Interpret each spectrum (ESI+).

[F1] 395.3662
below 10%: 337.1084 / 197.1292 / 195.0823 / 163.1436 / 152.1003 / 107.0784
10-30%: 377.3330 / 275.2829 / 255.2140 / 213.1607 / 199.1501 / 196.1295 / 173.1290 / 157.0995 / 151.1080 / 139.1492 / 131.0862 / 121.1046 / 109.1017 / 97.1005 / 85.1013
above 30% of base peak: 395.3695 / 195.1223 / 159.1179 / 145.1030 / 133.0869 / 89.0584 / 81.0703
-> The ion is C29H47+. A better scan would help confirm this. Some main peaks are unassigned, so the spectrum may be mixed. Retention time: 388 s.

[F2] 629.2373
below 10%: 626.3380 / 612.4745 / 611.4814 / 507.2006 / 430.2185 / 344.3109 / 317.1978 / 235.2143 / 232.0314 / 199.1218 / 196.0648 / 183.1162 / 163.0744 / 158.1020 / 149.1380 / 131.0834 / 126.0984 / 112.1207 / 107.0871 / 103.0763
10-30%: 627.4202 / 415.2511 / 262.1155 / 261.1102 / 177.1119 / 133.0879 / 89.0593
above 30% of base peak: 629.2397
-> Tentative composition C36H37O10+. Another ion of the same compound would help confirm this. Retention time: 388 s.

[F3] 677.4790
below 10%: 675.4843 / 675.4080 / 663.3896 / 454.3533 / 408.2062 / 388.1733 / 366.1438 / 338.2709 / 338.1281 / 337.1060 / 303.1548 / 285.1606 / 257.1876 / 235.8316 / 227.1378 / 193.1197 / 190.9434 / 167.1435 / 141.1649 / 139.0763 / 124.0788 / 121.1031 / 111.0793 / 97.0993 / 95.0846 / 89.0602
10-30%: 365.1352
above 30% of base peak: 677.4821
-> Fragments with one fitting formula: 167.1435 C11H19O+, 89.0602 C4H9O2+. No confident formula. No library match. Retention time: 388 s.

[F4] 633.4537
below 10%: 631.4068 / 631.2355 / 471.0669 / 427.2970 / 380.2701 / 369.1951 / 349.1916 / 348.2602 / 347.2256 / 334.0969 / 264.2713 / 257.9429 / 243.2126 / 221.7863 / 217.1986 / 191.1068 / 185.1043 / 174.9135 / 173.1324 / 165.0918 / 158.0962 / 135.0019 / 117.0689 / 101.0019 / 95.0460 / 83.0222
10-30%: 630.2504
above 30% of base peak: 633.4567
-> Fragments with one fitting formula: 173.1324 C13H17+, 165.0918 C10H13O2+, 158.0962 C11H12N+. No confident formula. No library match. Retention time: 390 s.

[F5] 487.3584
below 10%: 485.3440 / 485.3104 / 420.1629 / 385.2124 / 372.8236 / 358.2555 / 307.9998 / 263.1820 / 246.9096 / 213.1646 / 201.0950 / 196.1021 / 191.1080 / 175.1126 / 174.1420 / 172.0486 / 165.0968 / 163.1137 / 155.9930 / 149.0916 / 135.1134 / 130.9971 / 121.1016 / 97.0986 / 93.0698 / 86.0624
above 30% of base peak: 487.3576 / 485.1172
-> Fragments with one fitting formula: 149.0916 C5H13N2O3+, 135.1134 C5H15N2O2+, 121.1016 C9H13+, 93.0698 C7H9+. No confident formula. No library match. Retention time: 391 s.

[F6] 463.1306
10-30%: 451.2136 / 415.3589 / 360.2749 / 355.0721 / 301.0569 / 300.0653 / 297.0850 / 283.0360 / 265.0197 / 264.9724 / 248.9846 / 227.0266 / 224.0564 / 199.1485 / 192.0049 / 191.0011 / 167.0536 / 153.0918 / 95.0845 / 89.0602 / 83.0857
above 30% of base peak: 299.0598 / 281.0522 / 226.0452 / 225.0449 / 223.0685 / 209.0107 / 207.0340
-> Fragments with one fitting formula: 153.0918 C9H13O2+, 89.0602 C4H9O2+, 83.0857 C6H11+. Commonly read as 89.0602 (polyethylene glycol unit), though other structures fit. No confident formula. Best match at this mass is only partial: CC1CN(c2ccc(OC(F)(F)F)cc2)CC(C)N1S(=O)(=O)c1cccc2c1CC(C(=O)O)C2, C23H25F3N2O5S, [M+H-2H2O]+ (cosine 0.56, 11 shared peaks). Retention time: 391 s.

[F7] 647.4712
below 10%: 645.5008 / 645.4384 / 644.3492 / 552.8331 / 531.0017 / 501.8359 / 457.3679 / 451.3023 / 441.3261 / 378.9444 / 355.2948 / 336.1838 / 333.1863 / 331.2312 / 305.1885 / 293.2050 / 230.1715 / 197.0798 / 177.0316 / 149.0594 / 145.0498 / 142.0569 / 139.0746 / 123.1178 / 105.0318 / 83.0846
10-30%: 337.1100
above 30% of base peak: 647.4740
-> Fragments with one fitting formula: 145.0498 C6H9O4+. No confident formula. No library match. Retention time: 392 s.

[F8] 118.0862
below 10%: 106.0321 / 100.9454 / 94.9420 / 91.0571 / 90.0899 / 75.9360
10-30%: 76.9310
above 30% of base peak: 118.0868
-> The ion is C5H12NO2+. A better scan would help confirm this. Retention time: 394 s.

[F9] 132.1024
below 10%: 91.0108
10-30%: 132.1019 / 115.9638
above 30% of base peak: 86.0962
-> Ion C6H14NO2+, likely [M+H]+ of C6H13NO2; structure open. A better scan would help confirm this. Retention time: 395 s.
Candidates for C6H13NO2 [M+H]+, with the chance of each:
  Leucine, CC(C)CC(N)C(=O)O 0.47
  Isoleucine, CCC(C)C(N)C(=O)O 0.06
  not listed 0.47
Annotated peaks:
  132.1019 C6H14NO2+ precursor
  86.0962 C5H12N+ (loss of CH2O2)

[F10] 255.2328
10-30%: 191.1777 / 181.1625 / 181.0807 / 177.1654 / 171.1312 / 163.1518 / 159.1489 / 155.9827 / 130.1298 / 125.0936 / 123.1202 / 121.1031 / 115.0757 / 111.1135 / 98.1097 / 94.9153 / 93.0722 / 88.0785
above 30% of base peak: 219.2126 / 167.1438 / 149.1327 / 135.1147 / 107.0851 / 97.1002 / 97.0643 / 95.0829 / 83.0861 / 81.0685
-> The ion is C16H31O2+. Some main peaks are unassigned, so the spectrum may be mixed. Retention time: 396 s.

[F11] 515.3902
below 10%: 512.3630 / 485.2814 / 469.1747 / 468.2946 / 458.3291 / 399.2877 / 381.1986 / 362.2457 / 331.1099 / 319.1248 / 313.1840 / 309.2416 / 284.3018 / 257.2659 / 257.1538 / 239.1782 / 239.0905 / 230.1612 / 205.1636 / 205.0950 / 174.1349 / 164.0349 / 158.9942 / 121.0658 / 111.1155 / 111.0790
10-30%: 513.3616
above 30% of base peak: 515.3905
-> Fragments with one fitting formula: 174.1349 C6H16N5O+. No confident formula. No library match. Retention time: 398 s.

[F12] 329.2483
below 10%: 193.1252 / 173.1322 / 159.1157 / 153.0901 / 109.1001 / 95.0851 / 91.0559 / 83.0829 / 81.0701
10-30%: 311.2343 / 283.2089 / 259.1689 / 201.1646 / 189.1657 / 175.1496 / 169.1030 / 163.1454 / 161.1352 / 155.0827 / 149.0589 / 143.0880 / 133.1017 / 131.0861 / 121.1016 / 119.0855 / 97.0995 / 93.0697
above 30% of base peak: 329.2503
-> Fragments with one fitting formula: 173.1322 C13H17+, 133.1017 C10H13+, 131.0861 C10H11+, 121.1016 C9H13+, 119.0855 C9H11+, 95.0851 C7H11+, 93.0697 C7H9+, 81.0701 C6H9+. No confident formula. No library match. Retention time: 399 s.

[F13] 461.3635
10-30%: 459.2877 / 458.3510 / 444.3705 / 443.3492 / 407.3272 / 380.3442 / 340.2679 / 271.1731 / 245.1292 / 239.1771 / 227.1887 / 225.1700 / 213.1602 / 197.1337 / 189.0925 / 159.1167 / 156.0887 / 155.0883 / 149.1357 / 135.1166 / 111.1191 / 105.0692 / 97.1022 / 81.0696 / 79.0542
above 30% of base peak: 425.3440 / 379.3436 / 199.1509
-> The ion is C29H49O4+. Some main peaks are unassigned, so the spectrum may be mixed. Retention time: 402 s.

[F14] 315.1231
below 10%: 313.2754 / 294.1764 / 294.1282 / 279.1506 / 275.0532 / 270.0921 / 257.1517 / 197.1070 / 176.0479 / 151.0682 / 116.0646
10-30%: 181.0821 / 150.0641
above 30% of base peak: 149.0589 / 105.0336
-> Likely Diethylene glycol dibenzoate, O=C(OCCOCCOC(=O)c1ccccc1)c1ccccc1 (C18H18O5, [M+H]+). A better scan would help confirm this. Retention time: 402 s.
Candidates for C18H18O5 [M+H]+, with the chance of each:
  Diethylene glycol dibenzoate, O=C(OCCOCCOC(=O)c1ccccc1)c1ccccc1 0.77
  not listed 0.23
Annotated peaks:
  149.0589 C9H9O2+
  105.0336 C7H5O+ benzoyl

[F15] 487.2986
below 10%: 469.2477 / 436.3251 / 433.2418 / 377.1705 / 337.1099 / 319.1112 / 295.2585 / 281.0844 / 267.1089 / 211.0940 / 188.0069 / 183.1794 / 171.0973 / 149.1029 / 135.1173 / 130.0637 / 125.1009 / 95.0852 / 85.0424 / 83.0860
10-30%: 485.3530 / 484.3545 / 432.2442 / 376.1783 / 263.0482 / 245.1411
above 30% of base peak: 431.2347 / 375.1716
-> Ion C29H44O4P+, likely [M+H]+ of C29H43O4P; structure open. Retention time: 403 s.
Candidates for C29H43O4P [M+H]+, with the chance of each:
  CC(C)(C)c1cc2c(c(C(C)(C)C)c1)OP(=O)(O)Oc1c(cc(C(C)(C)C)cc1C(C)(C)C)C2 0.39
  not listed 0.61
Annotated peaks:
  432.2442 C25H37O4P+•
  431.2347 C25H36O4P+ (loss of C4H8)
  375.1716 C21H28O4P+
  263.0482 C13H12O4P+
  135.1173 C10H15+
  95.0852 C7H11+
  83.0860 C6H11+

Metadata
Organism or sample type: Homo sapiens
Acquired on: maXis
Sample metadata: material: stool; clinical group: rotavirus vaccine responder; extract: ethanol extraction; recent antibiotic use: <6 months
Project: CMI - UVA Fecal Metabolomics 10.11.2018
Keywords: CMI, GNPS, Fecal, Metabolomics
Accession: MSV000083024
